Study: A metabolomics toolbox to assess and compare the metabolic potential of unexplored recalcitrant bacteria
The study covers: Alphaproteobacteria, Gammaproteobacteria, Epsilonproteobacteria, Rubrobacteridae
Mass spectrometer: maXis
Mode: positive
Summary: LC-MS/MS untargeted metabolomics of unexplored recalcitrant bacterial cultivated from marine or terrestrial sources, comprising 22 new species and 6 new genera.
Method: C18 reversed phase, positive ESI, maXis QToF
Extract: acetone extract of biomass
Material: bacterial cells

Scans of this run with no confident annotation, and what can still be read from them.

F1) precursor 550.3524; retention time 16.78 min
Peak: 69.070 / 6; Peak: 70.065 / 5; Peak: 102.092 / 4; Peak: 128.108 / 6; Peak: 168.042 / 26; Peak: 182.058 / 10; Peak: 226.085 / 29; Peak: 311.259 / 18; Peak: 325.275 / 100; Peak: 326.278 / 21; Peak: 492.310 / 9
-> Low-mass fragments fit 128.108 C7H14NO+, 69.070 C5H9+. Ranked ion formulas (unconfirmed): C34H48NO5+, score 0.42. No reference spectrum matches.

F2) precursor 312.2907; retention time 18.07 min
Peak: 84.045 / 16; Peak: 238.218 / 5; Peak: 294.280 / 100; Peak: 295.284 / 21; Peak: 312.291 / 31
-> Ion C19H38NO2+, likely [M+H]+ of C19H37NO2; structure open.
Fragment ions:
84.045 = C4H6NO+
238.218 = C15H28NO+ loss of C4H10O
294.280 = C19H36NO+ loss of H2O
312.291 = C19H38NO2+ (precursor)

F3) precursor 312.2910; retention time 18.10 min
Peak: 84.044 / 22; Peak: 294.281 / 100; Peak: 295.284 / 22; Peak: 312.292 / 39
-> Ion C19H38NO2+, likely [M+H]+ of C19H37NO2; structure open.
Fragment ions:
84.044 = C4H6NO+
294.281 = C19H36NO+ loss of H2O
312.292 = C19H38NO2+ (precursor)
